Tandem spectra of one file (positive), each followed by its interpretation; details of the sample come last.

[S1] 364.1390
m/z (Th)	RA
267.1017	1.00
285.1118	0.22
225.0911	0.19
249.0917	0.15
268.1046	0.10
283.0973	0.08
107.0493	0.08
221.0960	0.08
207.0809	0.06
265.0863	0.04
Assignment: C18H22NO7+; most likely C18H18O7 as [M+NH4]+. No structure assigned. A better scan would help confirm this. Confidence 0.88. Eluted at 181 s.
Peaks: m/z 285.1118 C17H17O4+ (loss of CH5NO3); m/z 283.0973 C17H15O4+ (loss of CH7NO3); m/z 267.1017 C17H15O3+ (loss of CH7NO4); m/z 265.0863 C17H13O3+ (loss of CH9NO4); m/z 249.0917 C17H13O2+; m/z 225.0911 C15H13O2+; m/z 221.0960 C16H13O+; m/z 207.0809 C15H11O+; m/z 107.0493 C7H7O+
Ranked candidates for C18H18O7 [M+NH4]+: Inumakilactone B, C=CC1OC(=O)C=C2C3(C)C4OC4C(O)C4(C)C(=O)OC(C43)C3OC213 (10%); Icacenone, O=C1CC2C(CC3OC(=O)C4C3C23COC4(O)C(O)C3)c2occc21 (3%); O=C(O)CCCC1=C(CCCC(=O)O)C(=O)c2c(O)cccc2C1=O (3%); something else (84%)

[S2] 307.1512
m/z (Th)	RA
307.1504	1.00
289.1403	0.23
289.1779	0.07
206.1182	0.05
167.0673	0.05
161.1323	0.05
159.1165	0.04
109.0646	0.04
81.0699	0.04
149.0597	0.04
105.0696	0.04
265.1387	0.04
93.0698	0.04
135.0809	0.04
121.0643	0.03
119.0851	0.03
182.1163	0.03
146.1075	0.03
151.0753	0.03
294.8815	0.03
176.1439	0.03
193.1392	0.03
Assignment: Best ion formula, uncertain: C15H24NaO5+. A better scan would help confirm this. Confidence 0.73. Eluted at 174 s.
Peaks: m/z 307.1504 C15H24NaO5+ (precursor); m/z 289.1403 C15H22NaO4+ (loss of H2O); m/z 167.0673 C7H12NaO3+; m/z 161.1323 C12H17+; m/z 159.1165 C12H15+; m/z 151.0753 C9H11O2+; m/z 149.0597 C9H9O2+; m/z 135.0809 C9H11O+; m/z 121.0643 C8H9O+; m/z 119.0851 C9H11+; m/z 109.0646 C7H9O+; m/z 105.0696 C8H9+; m/z 93.0698 C7H9+; m/z 81.0699 C6H9+

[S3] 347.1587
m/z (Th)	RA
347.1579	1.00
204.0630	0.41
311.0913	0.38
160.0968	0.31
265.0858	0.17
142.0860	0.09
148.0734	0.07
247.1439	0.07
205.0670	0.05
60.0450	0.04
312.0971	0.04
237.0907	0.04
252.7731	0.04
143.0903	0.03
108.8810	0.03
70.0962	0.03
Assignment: Small ions: 160.0968 C7H14NO3+, 142.0860 C7H12NO2+. Eluted at 169 s.

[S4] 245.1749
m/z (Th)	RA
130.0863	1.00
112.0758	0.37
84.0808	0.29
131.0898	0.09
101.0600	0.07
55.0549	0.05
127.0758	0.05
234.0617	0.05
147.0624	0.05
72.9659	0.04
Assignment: Small ions: 127.0758 C7H11O2+, 101.0600 C5H9O2+, 84.0808 C5H10N+. Often a marker: 84.0808 (lysine or pipecolate immonium); isomers are possible. Eluted at 170 s.

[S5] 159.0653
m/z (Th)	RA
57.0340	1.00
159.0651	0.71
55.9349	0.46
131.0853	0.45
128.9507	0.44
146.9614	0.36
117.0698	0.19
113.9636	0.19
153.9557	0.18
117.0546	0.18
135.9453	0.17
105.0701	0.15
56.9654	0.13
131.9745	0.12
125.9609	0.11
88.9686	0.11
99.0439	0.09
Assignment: Best ion formula, uncertain: C7H11O4+. May be an in-source fragment. Eluted at 176 s.

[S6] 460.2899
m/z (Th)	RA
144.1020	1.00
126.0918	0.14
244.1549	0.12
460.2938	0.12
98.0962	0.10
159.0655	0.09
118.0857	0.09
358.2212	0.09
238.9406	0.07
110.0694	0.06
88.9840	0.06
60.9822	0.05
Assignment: Small ions: 159.0655 C7H11O4+, 144.1020 C7H14NO2+, 126.0918 C7H12NO+, 98.0962 C6H12N+. Tentative formulas, best first: C23H42NO8+ 0.48. Eluted at 174 s.

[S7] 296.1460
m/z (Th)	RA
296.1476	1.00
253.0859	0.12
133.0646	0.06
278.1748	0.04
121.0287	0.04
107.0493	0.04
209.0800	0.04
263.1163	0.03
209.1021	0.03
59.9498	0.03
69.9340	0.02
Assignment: Best ion formula, uncertain: C13H23NNaO5+. This ion alone may not settle the call. Eluted at 179 s.

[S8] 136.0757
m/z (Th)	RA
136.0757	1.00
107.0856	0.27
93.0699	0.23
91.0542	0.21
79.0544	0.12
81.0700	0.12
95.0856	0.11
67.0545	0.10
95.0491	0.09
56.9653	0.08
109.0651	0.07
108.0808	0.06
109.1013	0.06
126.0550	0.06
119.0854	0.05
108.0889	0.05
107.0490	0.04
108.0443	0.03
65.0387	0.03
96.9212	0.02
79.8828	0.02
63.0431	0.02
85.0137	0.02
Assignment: Composition C8H10NO+; not identified further. Confidence 1.00. Eluted at 171 s.
Peaks: m/z 136.0757 C8H10NO+ (precursor); m/z 109.0651 C7H9O+ (loss of HCN); m/z 108.0808 C7H10N+ (loss of CO); m/z 108.0443 C6H6NO+ (loss of C2H4); m/z 107.0490 C7H7O+ (loss of CH3N); m/z 95.0491 C6H7O+ (loss of C2H3N); m/z 93.0699 C7H9+ (loss of HNCO); m/z 91.0542 C7H7+ (loss of CH3NO); m/z 81.0700 C6H9+ (loss of C2HNO); m/z 79.0544 C6H7+ (loss of C2H3NO); m/z 67.0545 C5H7+ (loss of C3H3NO); m/z 65.0387 C5H5+ (loss of C3H5NO)

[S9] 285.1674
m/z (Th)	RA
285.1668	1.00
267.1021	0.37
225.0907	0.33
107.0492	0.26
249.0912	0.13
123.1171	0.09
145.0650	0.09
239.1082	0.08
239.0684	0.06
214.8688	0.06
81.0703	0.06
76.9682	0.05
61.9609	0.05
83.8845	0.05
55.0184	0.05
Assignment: Small ions: 123.1171 C9H15+, 81.0703 C6H9+. Eluted at 183 s.

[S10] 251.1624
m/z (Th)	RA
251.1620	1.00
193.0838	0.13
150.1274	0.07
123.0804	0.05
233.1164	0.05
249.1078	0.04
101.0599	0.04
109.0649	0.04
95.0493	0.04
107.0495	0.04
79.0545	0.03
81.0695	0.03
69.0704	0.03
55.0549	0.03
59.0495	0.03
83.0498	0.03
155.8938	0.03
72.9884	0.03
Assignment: Best ion formula, uncertain: C13H24NaO3+. A better scan would help confirm this. Confidence 0.82. Eluted at 171 s.
Peaks: m/z 251.1620 C13H24NaO3+ (precursor); m/z 193.0838 C9H14NaO3+ (loss of C4H10); m/z 123.0804 C8H11O+; m/z 109.0649 C7H9O+; m/z 107.0495 C7H7O+; m/z 101.0599 C5H9O2+; m/z 95.0493 C6H7O+; m/z 83.0498 C5H7O+; m/z 81.0695 C6H9+; m/z 79.0545 C6H7+; m/z 69.0704 C5H9+; m/z 59.0495 C3H7O+; m/z 55.0549 C4H7+
Ranked candidates for C13H24O3 [M+Na]+: menthyl lactate, CC1CCC(C(C)C)C(OC(=O)C(C)O)C1 (23%); something else (77%)

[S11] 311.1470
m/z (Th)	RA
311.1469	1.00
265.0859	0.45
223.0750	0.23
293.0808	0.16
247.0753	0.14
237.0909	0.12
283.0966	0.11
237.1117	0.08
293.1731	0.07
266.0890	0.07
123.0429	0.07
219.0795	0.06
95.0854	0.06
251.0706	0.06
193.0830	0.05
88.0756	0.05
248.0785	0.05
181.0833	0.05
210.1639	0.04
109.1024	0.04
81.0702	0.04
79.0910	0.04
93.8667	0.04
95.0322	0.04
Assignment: Best ion formula, uncertain: C14H24NaO6+. This spectrum alone may not be enough to confirm it. Eluted at 181 s.

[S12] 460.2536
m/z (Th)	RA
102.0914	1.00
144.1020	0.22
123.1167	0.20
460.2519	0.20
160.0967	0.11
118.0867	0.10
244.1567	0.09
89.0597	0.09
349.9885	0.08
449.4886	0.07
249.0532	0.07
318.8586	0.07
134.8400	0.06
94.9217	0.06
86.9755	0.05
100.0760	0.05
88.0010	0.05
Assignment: Small ions: 160.0967 C7H14NO3+, 144.1020 C7H14NO2+, 123.1167 C9H15+, 118.0867 C5H12NO2+, 102.0914 C5H12NO+, 100.0760 C5H10NO+, 89.0597 C4H9O2+. Eluted at 183 s.

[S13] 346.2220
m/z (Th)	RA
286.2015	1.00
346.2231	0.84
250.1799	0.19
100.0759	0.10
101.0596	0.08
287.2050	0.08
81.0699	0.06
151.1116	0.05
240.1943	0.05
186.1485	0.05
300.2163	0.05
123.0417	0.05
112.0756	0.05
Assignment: C17H32NO6+; most likely C17H31NO6 as [M+H]+. No structure assigned. Confidence 0.74. Eluted at 182 s.
Peaks: m/z 346.2231 C17H32NO6+ (precursor); m/z 300.2163 C16H30NO4+ (loss of CH2O2); m/z 286.2015 C15H28NO4+ (loss of C2H4O2); m/z 250.1799 C15H24NO2+ (loss of C2H8O4); m/z 186.1485 C10H20NO2+; m/z 151.1116 C10H15O+; m/z 112.0756 C6H10NO+; m/z 101.0596 C5H9O2+; m/z 100.0759 C5H10NO+; m/z 81.0699 C6H9+

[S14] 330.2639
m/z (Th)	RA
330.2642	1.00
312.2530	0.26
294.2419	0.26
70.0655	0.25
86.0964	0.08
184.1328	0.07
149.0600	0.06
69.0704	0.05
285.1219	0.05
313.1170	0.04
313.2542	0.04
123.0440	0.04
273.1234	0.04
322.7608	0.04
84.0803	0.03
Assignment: C18H36NO4+; most likely C18H35NO4 as [M+H]+. No structure assigned. Confidence 0.86. Eluted at 178 s.
Peaks: m/z 330.2642 C18H36NO4+ (precursor); m/z 312.2530 C18H34NO3+ (loss of H2O); m/z 294.2419 C18H32NO2+ (loss of 2 H2O); m/z 184.1328 C10H18NO2+; m/z 149.0600 C9H9O2+; m/z 123.0440 C7H7O2+; m/z 86.0964 C5H12N+; m/z 84.0803 C5H10N+; m/z 70.0655 C4H8N+; m/z 69.0704 C5H9+

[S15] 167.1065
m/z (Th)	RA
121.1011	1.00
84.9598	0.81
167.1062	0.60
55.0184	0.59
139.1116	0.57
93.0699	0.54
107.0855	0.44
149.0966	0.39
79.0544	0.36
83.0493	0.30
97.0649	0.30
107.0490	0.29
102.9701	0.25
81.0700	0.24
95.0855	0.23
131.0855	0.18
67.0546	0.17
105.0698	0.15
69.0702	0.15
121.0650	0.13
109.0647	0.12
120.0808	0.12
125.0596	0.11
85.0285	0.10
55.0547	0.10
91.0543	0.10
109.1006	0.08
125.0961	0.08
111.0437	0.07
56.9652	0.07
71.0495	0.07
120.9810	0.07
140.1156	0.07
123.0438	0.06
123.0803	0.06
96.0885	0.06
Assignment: Losses from the precursor: H2O to 149.0966, CO to 139.1116, CH2O2 to 121.1011, C2H4O2 to 107.0855. Small ions: 149.0966 C10H13O+, 139.1116 C9H15O+, 125.0961 C8H13O+, 125.0596 C7H9O2+, 123.0803 C8H11O+, 123.0438 C7H7O2+, 121.1011 C9H13+, 121.0650 C8H9O+, 120.0808 C8H10N+, 111.0437 C6H7O2+, 109.0647 C7H9O+, 107.0855 C8H11+, 107.0490 C7H7O+, 105.0698 C8H9+, 97.0649 C6H9O+, 95.0855 C7H11+, 93.0699 C7H9+, 91.0543 C7H7+, 85.0285 C4H5O2+, 83.0493 C5H7O+, 81.0700 C6H9+, 79.0544 C6H7+, 71.0495 C4H7O+, 69.0702 C5H9+, 67.0546 C5H7+, 55.0547 C4H7+. Eluted at 182 s.

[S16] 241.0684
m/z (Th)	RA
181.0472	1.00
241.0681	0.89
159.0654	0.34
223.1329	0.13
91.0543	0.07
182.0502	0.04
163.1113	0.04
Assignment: Likely triacetin, CC(=O)OCC(COC(C)=O)OC(C)=O (C9H14O6, [M+Na]+). Likely class: Glycerolipids. Confidence 0.88. Eluted at 176 s.
Peaks: m/z 241.0681 C9H14NaO6+ (precursor); m/z 181.0472 C7H10NaO4+ (loss of C2H4O2); m/z 159.0654 C7H11O4+ (loss of C2H3NaO2); m/z 91.0543 C7H7+
Ranked candidates for C9H14O6 [M+Na]+: triacetin, CC(=O)OCC(COC(C)=O)OC(C)=O (88%); something else (12%)

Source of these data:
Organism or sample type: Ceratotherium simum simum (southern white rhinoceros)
MS platform: Q Exactive
Preparation in this study: Feces extracted with methanol-water (1:1); C18 reverse-phase UHPLC; Thermo Q Exactive, positive ESI, data-dependent LC-MS/MS.
Health: healthy
Setting: zoo
Extract: methanol-water (1:1)
Material: feces
Sex: female
Latitude and longitude as deposited: 32.88 N, 117.23 W
Method: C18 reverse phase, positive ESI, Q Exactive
Title: SD Zoo - Rhino fecal samples 2019
Tags: Rhino, fecal
Accession: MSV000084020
